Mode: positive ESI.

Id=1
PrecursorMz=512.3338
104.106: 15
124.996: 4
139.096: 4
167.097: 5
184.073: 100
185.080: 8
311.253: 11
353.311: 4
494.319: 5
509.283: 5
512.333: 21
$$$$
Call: C24H51NO8P+; most likely C24H50NO8P as [M+H]+. No structure assigned. Class: Glycerophospholipids. (p = 0.81). Observed at 5.1 min.
Annotated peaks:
- 104.106: C5H14NO+
- 184.073: C5H15NO4P+
- 512.333: C24H51NO8P+ precursor

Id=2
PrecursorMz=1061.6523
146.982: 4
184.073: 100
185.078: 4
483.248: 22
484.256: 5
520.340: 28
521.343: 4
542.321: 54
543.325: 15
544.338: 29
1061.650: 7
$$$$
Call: Tentative composition C52H100N2NaO14P2+. Much of the strong signal is not assigned to this ion. Observed at 6.2 min.

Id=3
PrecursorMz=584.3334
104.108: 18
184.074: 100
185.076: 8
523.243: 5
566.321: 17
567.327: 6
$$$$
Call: C30H51NO8P+; most likely C30H50NO8P as [M+H]+. No structure assigned. Class: Glycerophospholipids. (p = 0.93). Observed at 5.5 min.
Annotated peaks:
- 104.108: C5H14NO+
- 184.074: C5H15NO4P+

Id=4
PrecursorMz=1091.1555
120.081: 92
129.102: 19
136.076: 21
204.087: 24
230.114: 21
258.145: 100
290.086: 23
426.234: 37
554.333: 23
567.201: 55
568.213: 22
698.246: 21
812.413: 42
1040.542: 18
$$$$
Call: Small ions: 136.076 C8H10NO+, 120.081 C8H10N+. Often a marker: 136.076 (tyrosine immonium), 120.081 (phenylalanine immonium); isomers are possible. Observed at 5.2 min.

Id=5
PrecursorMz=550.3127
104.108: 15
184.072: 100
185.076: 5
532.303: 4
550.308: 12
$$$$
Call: C26H49NO9P+; most likely C26H48NO9P as [M+H]+. No structure assigned. Class: Glycerophospholipids. (p = 0.87). Observed at 5.0 min.
Annotated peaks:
- 104.108: C5H14NO+
- 184.072: C9H12O4+•
- 532.303: C26H47NO8P+ loss of H2O

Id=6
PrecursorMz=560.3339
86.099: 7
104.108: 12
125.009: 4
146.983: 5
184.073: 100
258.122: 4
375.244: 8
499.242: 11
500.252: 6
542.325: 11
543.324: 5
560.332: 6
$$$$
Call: A weak lead: PC 20:3, C28H50NO8P, [M+H]+. (p = 0.59). Observed at 5.4 min.
Annotated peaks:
- 104.108: C5H14NO+
- 146.983: C4H4O4P+
- 184.073: C5H15NO4P+
- 542.325: C28H49NO7P+ loss of H2O
- 560.332: C28H51NO8P+ precursor

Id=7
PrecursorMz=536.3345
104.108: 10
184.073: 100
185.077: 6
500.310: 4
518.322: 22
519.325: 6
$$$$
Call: C26H51NO8P+; most likely C26H50NO8P as [M+H]+. No structure assigned. Class: Glycerophospholipids. (p = 0.80). Observed at 5.3 min.
Annotated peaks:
- 104.108: C5H14NO+
- 184.073: C5H15NO4P+

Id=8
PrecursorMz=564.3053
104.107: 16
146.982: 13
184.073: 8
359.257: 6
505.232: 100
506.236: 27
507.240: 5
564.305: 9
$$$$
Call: Probably LPC 20:5, C28H48NO7P, as [M+Na]+. (p = 0.73). Observed at 6.0 min.
Annotated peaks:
- 104.107: C5H14NO+
- 146.982: C2H5NaO4P+
- 359.257: C21H36NaO3+
- 505.232: C25H39NaO7P+ loss of C3H9N
- 564.305: C28H48NNaO7P+ precursor

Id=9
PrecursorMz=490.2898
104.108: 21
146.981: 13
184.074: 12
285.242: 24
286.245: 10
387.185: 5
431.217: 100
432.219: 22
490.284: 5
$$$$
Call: A weak lead: LPC 14:0, C22H46NO7P, [M+Na]+. (p = 0.67). Observed at 5.9 min.
Annotated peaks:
- 104.108: C5H14NO+
- 146.981: C2H5NaO4P+
- 431.217: C19H37NaO7P+ loss of C3H9N

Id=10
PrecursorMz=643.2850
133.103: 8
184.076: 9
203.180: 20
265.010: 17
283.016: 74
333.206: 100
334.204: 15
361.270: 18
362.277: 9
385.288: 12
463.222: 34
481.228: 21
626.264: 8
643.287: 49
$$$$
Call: A weak lead: LPI 20:4, C29H49O12P, [M+Na]+. (p = 0.59). Observed at 6.2 min.
Annotated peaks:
- 203.180: C15H23+
- 265.010: C6H11NaO8P+
- 333.206: C20H29O4+
- 463.222: C23H37NaO6P+ loss of C6H12O6
- 643.287: C29H49NaO12P+ precursor

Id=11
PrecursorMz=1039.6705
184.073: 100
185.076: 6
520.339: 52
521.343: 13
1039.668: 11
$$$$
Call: Tentative composition C52H101N2O14P2+. Class: Glycerophospholipids. (p = 0.78). Observed at 6.2 min.
Annotated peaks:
- 184.073: C5H15NO4P+
- 1039.668: C52H101N2O14P2+ precursor

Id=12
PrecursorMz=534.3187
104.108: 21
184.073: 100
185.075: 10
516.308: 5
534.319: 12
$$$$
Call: A weak lead: PC 18:2, C26H48NO8P, [M+H]+. (p = 0.63). Observed at 5.4 min.
Annotated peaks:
- 104.108: C5H14NO+
- 184.073: C5H15NO4P+
- 516.308: C26H47NO7P+ loss of H2O
- 534.319: C26H49NO8P+ precursor

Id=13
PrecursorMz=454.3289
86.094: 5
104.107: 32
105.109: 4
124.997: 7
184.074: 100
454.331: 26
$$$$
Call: A weak lead: LPC O-14:0, C22H48NO6P, [M+H]+. This scan alone may not settle the call. (p = 0.55). Observed at 6.1 min.
Annotated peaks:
- 104.107: C5H14NO+
- 184.074: C5H15NO4P+
- 454.331: C22H49NO6P+ precursor

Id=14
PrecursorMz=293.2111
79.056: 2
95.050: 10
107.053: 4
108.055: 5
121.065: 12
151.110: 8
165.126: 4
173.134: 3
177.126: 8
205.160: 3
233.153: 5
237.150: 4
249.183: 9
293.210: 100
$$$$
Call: Tentative composition C18H29O3+. Observed at 6.2 min.

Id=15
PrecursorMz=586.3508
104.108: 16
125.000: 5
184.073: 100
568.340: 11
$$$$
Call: C30H53NO8P+; most likely C30H52NO8P as [M+H]+. No structure assigned. Class: Glycerophospholipids. (p = 0.86). Observed at 5.6 min.
Annotated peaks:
- 104.108: C5H14NO+
- 125.000: C2H6O4P+
- 184.073: C5H15NO4P+
- 568.340: C30H51NO7P+ loss of H2O

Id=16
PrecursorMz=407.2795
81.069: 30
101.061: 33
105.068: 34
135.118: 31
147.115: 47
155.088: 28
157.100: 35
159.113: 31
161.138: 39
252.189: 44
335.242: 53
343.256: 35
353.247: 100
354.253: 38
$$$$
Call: Ion formula C24H39O5+; adduct and structure open. Much of the strong signal is not assigned to this ion. Observed at 5.2 min.

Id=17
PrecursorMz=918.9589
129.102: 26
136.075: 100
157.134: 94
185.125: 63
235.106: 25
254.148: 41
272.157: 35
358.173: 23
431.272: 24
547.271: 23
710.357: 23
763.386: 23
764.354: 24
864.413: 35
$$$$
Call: Small ions: 157.134 C8H17N2O+, 129.102 C6H13N2O+. Observed at 5.0 min.

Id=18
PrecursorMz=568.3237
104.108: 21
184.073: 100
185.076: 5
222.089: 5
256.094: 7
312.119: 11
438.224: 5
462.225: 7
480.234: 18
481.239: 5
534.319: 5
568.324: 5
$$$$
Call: A weak lead: PE 21:1;O2, C26H50NO10P, [M+H]+. This spectrum alone may not be enough to confirm it. (p = 0.52). Observed at 5.0 min.
Annotated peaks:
- 104.108: C5H14NO+
- 184.073: C5H15NO4P+
- 222.089: C8H17NO4P+
- 256.094: C8H19NO6P+
- 568.324: C26H51NO10P+ precursor

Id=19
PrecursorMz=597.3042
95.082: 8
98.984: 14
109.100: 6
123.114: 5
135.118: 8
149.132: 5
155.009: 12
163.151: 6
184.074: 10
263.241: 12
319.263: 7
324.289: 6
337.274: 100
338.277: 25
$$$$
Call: Tentative composition C27H50O12P+. Class: Glycerophospholipids. (p = 0.56). Observed at 6.2 min.
Annotated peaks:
- 98.984: H4O4P+
- 135.118: C10H15+
- 149.132: C11H17+
- 184.074: C9H12O4+•
- 319.263: C21H35O2+
- 337.274: C21H37O3+

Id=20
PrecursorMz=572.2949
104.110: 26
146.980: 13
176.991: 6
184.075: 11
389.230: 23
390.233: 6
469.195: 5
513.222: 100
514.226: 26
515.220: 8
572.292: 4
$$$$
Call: C26H48NNaO9P+; most likely C26H48NO9P as [M+Na]+. No structure assigned. Class: Glycerophospholipids. Another ion of the same compound would help confirm this. (p = 0.82). Observed at 5.1 min.
Annotated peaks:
- 146.980: C3HNO6+•
- 184.075: C12H10NO+
- 513.222: C23H39NaO9P+ loss of C3H9N
- 572.292: C26H48NNaO9P+ precursor

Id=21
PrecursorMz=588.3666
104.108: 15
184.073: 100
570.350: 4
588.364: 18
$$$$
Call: Probably PC 22:3, C30H54NO8P, as [M+H]+. (p = 0.75). Observed at 5.8 min.
Annotated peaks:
- 104.108: C5H14NO+
- 184.073: C5H15NO4P+
- 588.364: C30H55NO8P+ precursor

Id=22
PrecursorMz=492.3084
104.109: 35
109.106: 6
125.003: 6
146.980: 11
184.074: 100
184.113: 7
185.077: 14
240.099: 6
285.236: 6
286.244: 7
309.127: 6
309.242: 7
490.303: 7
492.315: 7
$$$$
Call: Probably LPC 16:2, C24H46NO7P, as [M+H]+. (p = 0.76). Observed at 5.8 min.
Annotated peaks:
- 184.074: C5H15NO4P+
- 184.113: C13H14N+
- 309.242: C19H33O3+ loss of C5H14NO4P
- 492.315: C24H47NO7P+ precursor

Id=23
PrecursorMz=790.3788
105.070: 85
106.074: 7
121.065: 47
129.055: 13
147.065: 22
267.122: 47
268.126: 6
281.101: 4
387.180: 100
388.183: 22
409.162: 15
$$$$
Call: Tentative composition C44H56NO12+. Another ion of the same compound would help confirm this. (p = 0.73). Observed at 5.3 min.
Annotated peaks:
- 105.070: C8H9+
- 121.065: C8H9O+
- 129.055: C6H9O3+
- 147.065: C6H11O4+
- 267.122: C14H19O5+
- 281.101: C14H17O6+
- 387.180: C22H27O6+

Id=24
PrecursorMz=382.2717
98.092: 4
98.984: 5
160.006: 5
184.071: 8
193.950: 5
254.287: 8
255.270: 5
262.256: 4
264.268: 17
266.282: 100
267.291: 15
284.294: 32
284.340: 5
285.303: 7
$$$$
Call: Ion formula C18H41NO5P+; adduct and structure open. Observed at 6.0 min.

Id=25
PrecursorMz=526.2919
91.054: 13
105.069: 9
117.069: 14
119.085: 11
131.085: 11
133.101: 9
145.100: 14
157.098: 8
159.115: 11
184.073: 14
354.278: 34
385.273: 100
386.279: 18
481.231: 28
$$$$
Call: Ion formula C27H45NO7P+; adduct and structure open. Observed at 6.3 min.

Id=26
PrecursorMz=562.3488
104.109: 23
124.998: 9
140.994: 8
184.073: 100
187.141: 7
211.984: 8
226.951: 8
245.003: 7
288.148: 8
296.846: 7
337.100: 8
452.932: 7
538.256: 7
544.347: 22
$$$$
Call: A weak lead: PC 20:2, C28H52NO8P, [M+H]+. (p = 0.55). Observed at 5.6 min.
Annotated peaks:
- 184.073: C5H15NO4P+

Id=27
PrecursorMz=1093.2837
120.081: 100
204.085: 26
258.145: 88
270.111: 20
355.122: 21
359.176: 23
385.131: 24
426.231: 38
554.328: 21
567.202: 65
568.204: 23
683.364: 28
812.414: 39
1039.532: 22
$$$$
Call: Small ions: 120.081 C8H10N+. Often a marker: 120.081 (phenylalanine immonium); isomers are possible. Observed at 5.2 min.

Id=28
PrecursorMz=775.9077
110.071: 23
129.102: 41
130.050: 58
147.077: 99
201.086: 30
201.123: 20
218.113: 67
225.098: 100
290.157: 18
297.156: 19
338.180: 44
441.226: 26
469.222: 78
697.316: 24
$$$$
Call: Small ions: 147.077 C5H11N2O3+, 130.050 C5H8NO3+, 129.102 C6H13N2O+. Observed at 5.2 min.

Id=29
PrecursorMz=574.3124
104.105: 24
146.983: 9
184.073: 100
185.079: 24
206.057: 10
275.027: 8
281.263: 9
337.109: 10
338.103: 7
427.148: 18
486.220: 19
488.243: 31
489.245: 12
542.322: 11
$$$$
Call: Tentative composition C26H50NNaO9P+. Another ion of the same compound would help confirm this. Observed at 5.5 min.

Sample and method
Source: Mus musculus
Mass spectrometer: impact
Study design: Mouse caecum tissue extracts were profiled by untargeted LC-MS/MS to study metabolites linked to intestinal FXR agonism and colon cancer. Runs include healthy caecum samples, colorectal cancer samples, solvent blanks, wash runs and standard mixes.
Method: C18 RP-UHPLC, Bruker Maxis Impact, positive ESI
Extract: methanol-water (1:1)
Health: colorectal cancer
Material: caecum tissue
Title: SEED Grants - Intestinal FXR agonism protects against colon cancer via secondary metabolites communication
